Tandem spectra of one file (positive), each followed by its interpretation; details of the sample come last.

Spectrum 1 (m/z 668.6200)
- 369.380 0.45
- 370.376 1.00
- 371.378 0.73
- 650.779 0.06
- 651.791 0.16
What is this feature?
Ion formula probably C41H82NO5+. This scan alone may not settle the call. RT 28.3 min.

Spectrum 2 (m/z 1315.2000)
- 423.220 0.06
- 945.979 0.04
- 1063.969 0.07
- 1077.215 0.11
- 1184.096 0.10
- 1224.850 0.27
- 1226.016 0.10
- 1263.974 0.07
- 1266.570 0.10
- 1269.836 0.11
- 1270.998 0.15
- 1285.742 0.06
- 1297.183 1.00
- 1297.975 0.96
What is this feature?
Ion formula probably C90H156NO4+. Another ion of the same compound would help confirm this. RT 28.4 min.

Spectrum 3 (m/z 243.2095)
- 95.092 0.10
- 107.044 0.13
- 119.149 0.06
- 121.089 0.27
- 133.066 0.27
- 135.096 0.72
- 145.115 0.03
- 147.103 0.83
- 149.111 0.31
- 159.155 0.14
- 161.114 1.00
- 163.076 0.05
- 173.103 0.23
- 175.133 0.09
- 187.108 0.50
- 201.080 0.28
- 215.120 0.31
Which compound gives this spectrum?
Composition C18H27+; not identified further. This scan alone may not settle the call. Much of the strong signal is not assigned to this ion. RT 28.4 min.

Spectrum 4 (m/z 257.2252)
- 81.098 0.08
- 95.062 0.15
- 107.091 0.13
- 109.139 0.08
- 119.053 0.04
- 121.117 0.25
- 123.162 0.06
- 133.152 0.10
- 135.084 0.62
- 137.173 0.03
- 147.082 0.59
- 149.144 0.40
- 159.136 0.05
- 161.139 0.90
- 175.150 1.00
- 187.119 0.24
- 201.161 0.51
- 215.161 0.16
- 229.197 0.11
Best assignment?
Composition C19H29+; not identified further. This scan alone may not settle the call. Much of the strong signal is not assigned to this ion. RT 28.4 min.

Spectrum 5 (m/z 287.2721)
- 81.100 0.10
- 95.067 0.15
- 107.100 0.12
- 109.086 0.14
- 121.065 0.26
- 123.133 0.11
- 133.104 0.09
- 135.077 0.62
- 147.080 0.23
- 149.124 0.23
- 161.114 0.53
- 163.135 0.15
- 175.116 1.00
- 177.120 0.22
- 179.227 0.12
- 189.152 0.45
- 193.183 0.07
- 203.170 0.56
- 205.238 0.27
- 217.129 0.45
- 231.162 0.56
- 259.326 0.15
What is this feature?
Composition C21H35+; not identified further. This scan alone may not settle the call. Much of the strong signal is not assigned to this ion. RT 28.4 min.

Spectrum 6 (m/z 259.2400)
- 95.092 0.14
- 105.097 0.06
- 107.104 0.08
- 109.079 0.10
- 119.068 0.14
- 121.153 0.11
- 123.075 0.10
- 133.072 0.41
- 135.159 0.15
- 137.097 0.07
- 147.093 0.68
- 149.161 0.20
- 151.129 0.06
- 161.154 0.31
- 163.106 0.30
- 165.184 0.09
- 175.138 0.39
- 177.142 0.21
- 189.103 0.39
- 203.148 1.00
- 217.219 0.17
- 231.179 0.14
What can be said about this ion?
Composition C19H31+; not identified further. This scan alone may not settle the call. Much of the strong signal is not assigned to this ion. RT 28.4 min.

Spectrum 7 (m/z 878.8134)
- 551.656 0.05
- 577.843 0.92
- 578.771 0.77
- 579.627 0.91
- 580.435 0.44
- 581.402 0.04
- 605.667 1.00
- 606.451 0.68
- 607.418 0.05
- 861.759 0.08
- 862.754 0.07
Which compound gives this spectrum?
Ion formula probably C55H108NO6+. RT 28.5 min.

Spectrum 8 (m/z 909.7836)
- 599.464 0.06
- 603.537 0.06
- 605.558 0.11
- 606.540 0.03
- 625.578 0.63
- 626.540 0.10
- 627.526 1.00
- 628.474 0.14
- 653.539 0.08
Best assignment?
Composition C57H106NaO6+; not identified further. This scan alone may not settle the call. RT 28.5 min.

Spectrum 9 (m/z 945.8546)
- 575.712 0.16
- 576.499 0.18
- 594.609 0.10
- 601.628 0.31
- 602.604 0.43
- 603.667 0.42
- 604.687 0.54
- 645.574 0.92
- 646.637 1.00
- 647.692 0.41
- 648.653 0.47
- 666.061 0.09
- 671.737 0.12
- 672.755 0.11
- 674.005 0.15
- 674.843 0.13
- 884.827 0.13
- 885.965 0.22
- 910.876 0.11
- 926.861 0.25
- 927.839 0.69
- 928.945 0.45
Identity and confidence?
Ion formula probably C59H113N2O6+. Another ion of the same compound would help confirm this. Confidence 0.66. RT 28.5 min.
Assigned peaks: 576.499 C36H66NO4+; 601.628 C42H81O+; 645.574 C37H77N2O6+; 884.827 C57H108N2O4+•

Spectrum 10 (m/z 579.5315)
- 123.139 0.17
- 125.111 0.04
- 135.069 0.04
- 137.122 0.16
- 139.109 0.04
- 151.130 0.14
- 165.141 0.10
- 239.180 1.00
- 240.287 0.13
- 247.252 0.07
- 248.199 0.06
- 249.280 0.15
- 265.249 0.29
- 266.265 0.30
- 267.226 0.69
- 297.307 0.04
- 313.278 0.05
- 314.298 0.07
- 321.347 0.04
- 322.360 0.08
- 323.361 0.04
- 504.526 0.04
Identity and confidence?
Composition C37H71O4+; not identified further. This scan alone may not settle the call. RT 28.5 min.

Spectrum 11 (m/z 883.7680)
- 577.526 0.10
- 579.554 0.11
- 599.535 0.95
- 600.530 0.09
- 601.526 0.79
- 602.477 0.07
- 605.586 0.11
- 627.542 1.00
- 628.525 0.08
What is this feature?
Composition C55H104NaO6+; not identified further. This scan alone may not settle the call. RT 28.5 min.

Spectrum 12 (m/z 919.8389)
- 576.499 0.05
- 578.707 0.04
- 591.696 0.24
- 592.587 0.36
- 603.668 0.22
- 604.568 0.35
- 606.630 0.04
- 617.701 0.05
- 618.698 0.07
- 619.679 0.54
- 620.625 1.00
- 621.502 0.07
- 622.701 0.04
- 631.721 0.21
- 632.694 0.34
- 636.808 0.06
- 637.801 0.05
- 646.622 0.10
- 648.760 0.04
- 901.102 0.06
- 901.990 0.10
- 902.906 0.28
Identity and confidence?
Ion formula probably C57H111N2O6+. Another ion of the same compound would help confirm this. RT 28.6 min.

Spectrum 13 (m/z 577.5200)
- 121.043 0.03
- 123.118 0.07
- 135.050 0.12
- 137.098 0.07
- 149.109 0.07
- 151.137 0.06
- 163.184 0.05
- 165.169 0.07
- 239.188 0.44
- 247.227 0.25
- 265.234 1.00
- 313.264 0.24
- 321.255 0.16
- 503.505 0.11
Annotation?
Composition C37H69O4+; not identified further. This scan alone may not settle the call. RT 28.6 min.

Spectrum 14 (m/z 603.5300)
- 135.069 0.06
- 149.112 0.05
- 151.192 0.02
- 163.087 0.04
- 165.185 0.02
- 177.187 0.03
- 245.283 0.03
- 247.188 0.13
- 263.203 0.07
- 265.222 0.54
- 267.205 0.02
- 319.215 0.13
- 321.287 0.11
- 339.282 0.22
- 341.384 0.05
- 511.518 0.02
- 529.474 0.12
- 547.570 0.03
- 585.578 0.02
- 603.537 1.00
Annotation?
Composition C39H71O4+; not identified further. This scan alone may not settle the call. Much of the strong signal is not assigned to this ion. RT 28.6 min.

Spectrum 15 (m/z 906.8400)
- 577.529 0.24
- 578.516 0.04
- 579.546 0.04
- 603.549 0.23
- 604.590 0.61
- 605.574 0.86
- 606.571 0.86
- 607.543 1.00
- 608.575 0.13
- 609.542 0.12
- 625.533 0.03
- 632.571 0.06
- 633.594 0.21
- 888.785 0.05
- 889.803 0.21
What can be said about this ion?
Ion formula probably C57H110NO6+. The selected precursor is its M+2 isotope peak. RT 28.6 min.

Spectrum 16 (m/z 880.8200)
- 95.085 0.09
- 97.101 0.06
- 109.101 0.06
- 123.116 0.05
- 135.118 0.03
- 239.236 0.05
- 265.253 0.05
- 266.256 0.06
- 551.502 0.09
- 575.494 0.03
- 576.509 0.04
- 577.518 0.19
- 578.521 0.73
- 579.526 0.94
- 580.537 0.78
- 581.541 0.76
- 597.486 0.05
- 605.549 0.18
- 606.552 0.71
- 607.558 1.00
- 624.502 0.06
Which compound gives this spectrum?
Composition C55H108NO6+; not identified further. The selected precursor is its M+2 isotope peak. RT 28.6 min.

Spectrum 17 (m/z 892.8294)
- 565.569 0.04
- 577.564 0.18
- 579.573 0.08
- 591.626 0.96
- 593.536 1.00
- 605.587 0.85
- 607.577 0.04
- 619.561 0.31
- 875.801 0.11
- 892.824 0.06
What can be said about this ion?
Ion formula probably C56H110NO6+. Confidence 0.70. RT 28.7 min.
Assigned peaks: 605.587 C40H77O3+; 875.801 C56H107O6+ (NH3 lost); 892.824 C56H110NO6+ precursor

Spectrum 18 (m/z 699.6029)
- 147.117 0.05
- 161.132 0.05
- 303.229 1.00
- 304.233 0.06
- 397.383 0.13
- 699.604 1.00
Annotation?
Likely SE 29:1/18:2, CCCCCC=CCC=CCCCCCCCC(=O)OC1CCC2(C)C(=CCC3C2CCC2(C)C(C(C)CCC(CC)C(C)C)CCC32)C1 or a close isomer (C47H80O2, [M+Na]+). Class: Steroids and steroid derivatives. Confidence 0.79. RT 28.8 min.
Possible structures for C47H80O2 [M+Na]+ (probability): 79% SE 29:1/18:2, CCCCCC=CCC=CCCCCCCCC(=O)OC1CCC2(C)C(=CCC3C2CCC2(C)C(C(C)CCC(CC)C(C)C)CCC32)C1; 21% not listed
Assigned peaks: 147.117 C11H15+; 161.132 C12H17+; 303.229 C18H32NaO2+; 397.383 C29H49+; 699.604 C47H80NaO2+ precursor

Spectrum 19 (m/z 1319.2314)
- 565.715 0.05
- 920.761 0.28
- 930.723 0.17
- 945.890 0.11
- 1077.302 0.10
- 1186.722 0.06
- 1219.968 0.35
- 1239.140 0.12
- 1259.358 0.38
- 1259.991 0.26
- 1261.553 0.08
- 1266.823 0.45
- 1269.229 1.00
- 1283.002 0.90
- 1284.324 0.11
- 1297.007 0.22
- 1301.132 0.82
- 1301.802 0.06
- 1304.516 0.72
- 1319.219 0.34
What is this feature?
Composition C90H160NO4+; not identified further. Another ion of the same compound would help confirm this. Much of the strong signal is not assigned to this ion. RT 28.9 min.

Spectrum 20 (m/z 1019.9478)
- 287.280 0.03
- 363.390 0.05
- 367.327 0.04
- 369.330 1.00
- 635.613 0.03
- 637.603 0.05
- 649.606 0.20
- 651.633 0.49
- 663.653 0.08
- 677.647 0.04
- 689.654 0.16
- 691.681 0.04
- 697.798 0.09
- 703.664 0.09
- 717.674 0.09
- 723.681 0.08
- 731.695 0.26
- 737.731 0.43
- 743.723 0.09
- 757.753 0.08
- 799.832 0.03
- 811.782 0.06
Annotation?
Ion formula probably C72H123O2+. This scan alone may not settle the call. Much of the strong signal is not assigned to this ion. RT 28.9 min.

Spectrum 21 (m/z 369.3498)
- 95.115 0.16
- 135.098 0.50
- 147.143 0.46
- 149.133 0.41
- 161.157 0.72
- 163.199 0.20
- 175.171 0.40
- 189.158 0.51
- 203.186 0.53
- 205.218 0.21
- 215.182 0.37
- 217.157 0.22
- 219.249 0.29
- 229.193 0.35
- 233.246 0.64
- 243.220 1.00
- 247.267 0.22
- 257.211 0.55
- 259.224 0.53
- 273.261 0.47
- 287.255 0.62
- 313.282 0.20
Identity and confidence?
Ion formula probably C27H45+. This scan alone may not settle the call. Much of the strong signal is not assigned to this ion. RT 28.9 min.

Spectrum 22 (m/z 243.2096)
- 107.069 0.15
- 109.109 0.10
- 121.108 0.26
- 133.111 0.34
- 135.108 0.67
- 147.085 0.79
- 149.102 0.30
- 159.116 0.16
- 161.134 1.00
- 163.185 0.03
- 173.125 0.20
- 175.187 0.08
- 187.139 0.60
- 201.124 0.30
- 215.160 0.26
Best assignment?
Composition C18H27+; not identified further. This scan alone may not settle the call. Much of the strong signal is not assigned to this ion. RT 28.9 min.

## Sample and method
Organism: Homo sapiens
Mass spectrometer: LTQ Velos ETD
Method: LC-MS/MS lipidomics, positive mode
Clinical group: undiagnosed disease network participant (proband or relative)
Material: blood plasma
Title: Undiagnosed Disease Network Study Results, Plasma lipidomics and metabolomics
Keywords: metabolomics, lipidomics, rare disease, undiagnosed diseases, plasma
